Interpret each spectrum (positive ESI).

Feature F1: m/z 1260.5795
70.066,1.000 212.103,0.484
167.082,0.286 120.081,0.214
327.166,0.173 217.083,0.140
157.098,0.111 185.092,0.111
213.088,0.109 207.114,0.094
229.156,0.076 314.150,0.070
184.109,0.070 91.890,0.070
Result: By mass alone: 167.082 C8H11N2O2+, 157.098 C7H13N2O2+, 120.081 C8H10N+. Commonly read as 120.081 (phenylalanine immonium), though other structures fit. tR 5.4 min.

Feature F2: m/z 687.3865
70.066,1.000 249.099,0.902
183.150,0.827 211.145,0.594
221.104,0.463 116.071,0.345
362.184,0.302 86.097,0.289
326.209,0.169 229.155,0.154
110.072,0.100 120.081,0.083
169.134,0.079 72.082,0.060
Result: Fragment formulas: 249.099 C11H13N4O3+, 70.066 C4H8N+. Likely formula C33H50N8O8 ([M+H]+, ion C33H51N8O8+). tR 5.4 min.

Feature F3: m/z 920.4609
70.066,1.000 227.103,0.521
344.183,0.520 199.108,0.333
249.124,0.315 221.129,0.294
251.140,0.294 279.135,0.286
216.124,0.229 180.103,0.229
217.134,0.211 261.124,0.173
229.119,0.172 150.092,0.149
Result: By mass alone: 150.092 C9H12NO+. tR 5.4 min.

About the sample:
Species: Akkermansia muciniphila
Mass spectrometer: Q Exactive
Run details: treatment: no chemical mixture (control); method: C18 reverse phase, positive ESI, Q Exactive; time: 18 h; extract: methanol-water 1:1; strain: ATCC BAA-835
Title: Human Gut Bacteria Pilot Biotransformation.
Keywords: biotransformation, hamburger
